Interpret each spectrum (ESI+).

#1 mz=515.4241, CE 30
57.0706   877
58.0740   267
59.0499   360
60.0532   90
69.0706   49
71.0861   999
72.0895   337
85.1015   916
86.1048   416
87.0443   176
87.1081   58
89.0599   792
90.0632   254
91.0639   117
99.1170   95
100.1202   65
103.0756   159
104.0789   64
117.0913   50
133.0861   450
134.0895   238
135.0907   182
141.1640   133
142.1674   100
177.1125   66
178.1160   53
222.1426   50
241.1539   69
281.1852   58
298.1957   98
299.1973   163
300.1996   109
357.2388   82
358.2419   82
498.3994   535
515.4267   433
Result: Low-mass fragments fit 141.1640 C10H21+, 117.0913 C6H13O2+, 103.0756 C5H11O2+, 99.1170 C7H15+, 89.0599 C4H9O2+, 87.0443 C4H7O2+, 85.1015 C6H13+, 71.0861 C5H11+. Possible markers: 89.0599 (polyethylene glycol unit). Eluted at 854 s.

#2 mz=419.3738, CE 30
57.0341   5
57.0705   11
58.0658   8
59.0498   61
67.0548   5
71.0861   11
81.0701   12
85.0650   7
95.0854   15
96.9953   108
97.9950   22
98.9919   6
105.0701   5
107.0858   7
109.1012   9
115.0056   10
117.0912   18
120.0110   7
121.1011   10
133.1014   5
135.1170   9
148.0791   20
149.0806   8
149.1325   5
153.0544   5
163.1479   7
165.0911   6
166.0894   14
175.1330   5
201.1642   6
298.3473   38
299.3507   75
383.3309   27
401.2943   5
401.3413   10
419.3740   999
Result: Low-mass fragments fit 163.1479 C12H19+, 153.0544 C8H9O3+, 135.1170 C10H15+, 121.1011 C9H13+, 117.0912 C6H13O2+, 109.1012 C8H13+, 107.0858 C8H11+, 95.0854 C7H11+, 85.0650 C5H9O+, 81.0701 C6H9+, 71.0861 C5H11+, 59.0498 C3H7O+, 58.0658 C3H8N+, 57.0705 C4H9+. Eluted at 791 s.

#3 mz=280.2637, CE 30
55.0551   211 <C4H7+>
57.0707   157 <C4H9+>
67.0549   269 <C5H7+>
67.9906   322
67.9947   264
69.0706   444 <C5H9+>
81.0702   513 <C6H9+>
83.0861   342 <C6H11+>
86.0604   125 <C4H8NO+>
95.0853   474 <C7H11+>
97.1015   252 <C7H13+>
100.0754   110 <C5H10NO+>
104.1039   86
104.9906   110
107.0855   91 <C8H11+>
109.1015   399 <C8H13+>
114.0919   127 <C6H12NO+>
119.0857   107 <C9H11+>
121.1016   171 <C9H13+>
122.0929   124
123.1169   161 <C9H15+>
133.1022   90
135.1168   172 <C10H15+>
142.1223   87 <C8H16NO+>
161.1335   120
165.1646   112 <C12H21+>
175.1483   114
179.1798   133 <C13H23+>
245.2270   419 <C18H29+ loss of H2O + NH3>
263.2370   593 <C18H31O+ loss of NH3>
280.2637   999 <C18H34NO+ precursor>
Result: A weak lead: FA 18:2 amide, C18H33NO, [M+H]+. Eluted at 858 s.

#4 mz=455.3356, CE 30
57.0342   78 <C3H5O+>
57.0706   70 <C4H9+>
58.0739   17
59.0498   526 <C3H7O+>
60.0531   54
71.0861   96 <C5H11+>
72.0895   15
85.1015   94 <C6H13+>
86.1047   17
87.0443   78 <C4H7O2+>
89.0598   125
90.0631   28
91.1138   12
99.0804   18
108.0859   37
111.8479   14
115.0368   184 <C3H8NaO3+>
115.0755   38 <C6H11O2+>
117.0911   84 <C6H13O2+>
118.0944   18
133.0857   71
134.0894   18
137.1067   14
141.1645   13
155.0105   18
157.1029   19
175.1327   50 <C9H19O3+>
193.0502   37
213.2480   14
237.0767   71
240.1532   23
297.1905   18
298.1941   24
438.3516   71
455.3347   999 <C24H48NaO6+ precursor>
Result: C24H48NaO6+; most likely C24H48O6 as [M+Na]+. No structure assigned. The spectrum may be mixed. Eluted at 855 s.

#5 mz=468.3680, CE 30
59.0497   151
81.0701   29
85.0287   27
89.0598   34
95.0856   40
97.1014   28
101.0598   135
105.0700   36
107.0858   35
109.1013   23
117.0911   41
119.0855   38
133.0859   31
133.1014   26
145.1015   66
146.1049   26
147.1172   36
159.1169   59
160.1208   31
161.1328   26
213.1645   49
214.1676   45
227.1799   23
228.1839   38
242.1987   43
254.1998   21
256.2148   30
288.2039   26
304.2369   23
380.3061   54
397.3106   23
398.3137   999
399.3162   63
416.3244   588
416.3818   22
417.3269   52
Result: Best ion formula, uncertain: C27H50NO5+. Some main peaks are unassigned, so the spectrum may be mixed. Eluted at 794 s.

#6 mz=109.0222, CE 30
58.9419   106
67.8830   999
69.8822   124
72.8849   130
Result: Reads as inorganic or metal-containing ion. The spectrum may be mixed. Eluted at 724 s.

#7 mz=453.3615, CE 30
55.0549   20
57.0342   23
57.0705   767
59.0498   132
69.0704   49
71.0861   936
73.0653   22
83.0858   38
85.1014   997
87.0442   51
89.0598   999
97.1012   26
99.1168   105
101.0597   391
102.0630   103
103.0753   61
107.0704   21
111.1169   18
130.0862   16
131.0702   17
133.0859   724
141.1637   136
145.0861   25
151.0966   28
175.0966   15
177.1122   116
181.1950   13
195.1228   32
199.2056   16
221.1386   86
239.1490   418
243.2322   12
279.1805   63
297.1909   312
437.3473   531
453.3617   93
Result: Low-mass fragments fit 141.1637 C10H21+, 103.0753 C5H11O2+, 101.0597 C5H9O2+, 99.1168 C7H15+, 89.0598 C4H9O2+, 87.0442 C4H7O2+, 85.1014 C6H13+, 71.0861 C5H11+, 59.0498 C3H7O+, 57.0705 C4H9+. Possible markers: 89.0598 (polyethylene glycol unit). Eluted at 838 s.

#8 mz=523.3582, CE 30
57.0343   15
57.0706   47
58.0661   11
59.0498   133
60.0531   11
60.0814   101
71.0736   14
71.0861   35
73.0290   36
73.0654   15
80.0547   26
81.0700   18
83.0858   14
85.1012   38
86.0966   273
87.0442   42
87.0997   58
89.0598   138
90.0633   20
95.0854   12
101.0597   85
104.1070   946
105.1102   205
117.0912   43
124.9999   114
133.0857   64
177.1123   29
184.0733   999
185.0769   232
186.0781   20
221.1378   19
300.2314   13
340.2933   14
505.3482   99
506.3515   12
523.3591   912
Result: The ion is C26H53NO7P+. Class: Glycerophospholipids. The selected precursor is its M+1 isotope peak. Eluted at 812 s.

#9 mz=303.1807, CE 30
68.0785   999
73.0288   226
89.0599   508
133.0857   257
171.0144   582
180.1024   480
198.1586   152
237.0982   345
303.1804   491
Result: Low-mass fragments fit 89.0599 C4H9O2+, 73.0288 C3H5O2+. Possible markers: 89.0599 (polyethylene glycol unit). Eluted at 833 s.

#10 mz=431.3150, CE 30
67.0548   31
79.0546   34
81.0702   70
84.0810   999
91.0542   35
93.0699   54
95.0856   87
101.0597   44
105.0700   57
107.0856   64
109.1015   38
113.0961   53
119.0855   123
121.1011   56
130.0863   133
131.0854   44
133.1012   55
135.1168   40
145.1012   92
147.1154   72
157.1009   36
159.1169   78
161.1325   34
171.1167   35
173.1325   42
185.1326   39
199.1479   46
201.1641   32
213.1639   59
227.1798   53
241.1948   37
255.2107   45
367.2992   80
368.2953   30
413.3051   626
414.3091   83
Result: Mass differences fit H2O to 413.3051. Low-mass fragments fit 159.1169 C12H15+, 145.1012 C11H13+, 130.0863 C6H12NO2+, 121.1011 C9H13+, 119.0855 C9H11+, 113.0961 C7H13O+, 107.0856 C8H11+, 105.0700 C8H9+, 95.0856 C7H11+, 93.0699 C7H9+, 84.0810 C5H10N+, 81.0702 C6H9+. Possible markers: 84.0810 (lysine or pipecolate immonium). Eluted at 755 s.

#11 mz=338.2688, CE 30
55.0549   39
57.0705   45 <C4H9+>
62.0606   829 <C2H8NO+>
67.0549   55 <C5H7+>
69.0704   77 <C5H9+>
71.0860   290 <C5H11+>
79.0546   48 <C6H7+>
81.0701   92 <C6H9+>
83.0859   87 <C6H11+>
91.0545   35
93.0699   77 <C7H9+>
95.0855   114 <C7H11+>
97.1013   48 <C7H13+>
99.0805   187 <C6H11O+>
105.0701   35
107.0855   42 <C8H11+>
109.1013   44 <C8H13+>
119.0857   34
121.1015   59 <C9H13+>
135.1168   52 <C10H15+>
145.1010   36
151.1123   65 <C10H15O+>
161.1330   35
163.1116   28
179.1434   61 <C12H19O+>
222.1854   168 <C14H24NO+>
226.8937   25
240.1960   220 <C14H26NO2+ loss of C6H10O>
241.1961   21
259.2064   47 <C18H27O+ loss of C2H9NO2>
277.2174   27
303.3065   28
320.2588   999 <C20H34NO2+ loss of H2O>
321.2667   75
321.3141   23
338.2700   702 <C20H36NO3+ precursor>
Result: Likely the lipid NAE 18:3;O (C20H35NO3, [M+H]+). Eluted at 770 s.

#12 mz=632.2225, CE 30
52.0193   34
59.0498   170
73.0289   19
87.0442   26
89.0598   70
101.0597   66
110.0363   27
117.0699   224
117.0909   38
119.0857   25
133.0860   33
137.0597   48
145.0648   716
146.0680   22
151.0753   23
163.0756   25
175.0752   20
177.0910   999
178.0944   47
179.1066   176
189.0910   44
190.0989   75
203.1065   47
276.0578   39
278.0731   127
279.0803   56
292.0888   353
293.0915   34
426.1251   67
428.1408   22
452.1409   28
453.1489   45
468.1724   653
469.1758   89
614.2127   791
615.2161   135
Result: Mass differences fit H2O to 614.2127. Ranked ion formulas (unconfirmed): C24H44NO14P2+ (score 0.82, explains 93%); C33H34N3O10+ (score 0.11, explains 96%). Top candidate: [M+H]+ of C24H43NO14P2. Under C24H44NO14P2+: peaks explained: 614.2127 C24H42NO13P2+, 279.0803 C21H11O+, 203.1065 C13H15O2+, 189.0910 C12H13O2+, 179.1066 C11H15O2+, 177.0910 C11H13O2+, 145.0648 C10H9O+, 137.0597 C8H9O2+, 117.0699 C9H9+, 101.0597 C5H9O2+, 89.0598 C4H9O2+, 59.0498 C3H7O+. Eluted at 790 s.

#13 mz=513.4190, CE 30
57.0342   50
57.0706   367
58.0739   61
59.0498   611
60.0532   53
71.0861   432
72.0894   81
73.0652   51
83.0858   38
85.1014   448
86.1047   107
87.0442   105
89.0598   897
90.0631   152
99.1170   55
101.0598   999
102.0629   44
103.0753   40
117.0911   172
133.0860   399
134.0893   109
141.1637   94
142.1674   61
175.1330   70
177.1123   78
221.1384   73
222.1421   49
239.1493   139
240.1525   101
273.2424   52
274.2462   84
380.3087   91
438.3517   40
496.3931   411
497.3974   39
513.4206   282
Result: C26H58NO8+; most likely C26H54O8 as [M+NH4]+. No structure assigned. Class: Organooxygen compounds. The selected precursor is its M+1 isotope peak. Eluted at 846 s.

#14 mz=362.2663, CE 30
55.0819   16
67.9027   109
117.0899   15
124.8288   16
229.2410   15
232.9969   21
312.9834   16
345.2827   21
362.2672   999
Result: Best ion formula, uncertain: C20H37NNaO3+. This ion alone may not settle the call. Eluted at 762 s.

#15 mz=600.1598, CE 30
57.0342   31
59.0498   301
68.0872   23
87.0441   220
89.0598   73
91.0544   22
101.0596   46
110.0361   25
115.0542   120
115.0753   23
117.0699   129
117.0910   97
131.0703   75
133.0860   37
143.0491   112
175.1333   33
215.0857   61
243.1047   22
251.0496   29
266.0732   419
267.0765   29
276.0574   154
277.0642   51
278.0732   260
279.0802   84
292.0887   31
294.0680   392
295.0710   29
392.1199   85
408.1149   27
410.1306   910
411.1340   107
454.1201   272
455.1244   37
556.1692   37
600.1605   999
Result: Low-mass fragments fit 131.0703 C6H11O3+, 117.0910 C6H13O2+, 117.0699 C9H9+, 115.0542 C9H7+, 101.0596 C5H9O2+, 89.0598 C4H9O2+, 87.0441 C4H7O2+, 59.0498 C3H7O+. Eluted at 779 s.

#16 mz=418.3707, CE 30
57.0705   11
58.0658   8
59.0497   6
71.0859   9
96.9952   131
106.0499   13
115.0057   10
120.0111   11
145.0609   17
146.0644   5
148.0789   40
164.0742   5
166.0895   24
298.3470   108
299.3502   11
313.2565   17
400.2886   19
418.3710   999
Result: Low-mass fragments fit 145.0609 C5H9N2O3+, 106.0499 C3H8NO3+, 71.0859 C5H11+. Eluted at 790 s.

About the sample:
Instrument: Thermo Scientific Q Exactive Plus
Accession: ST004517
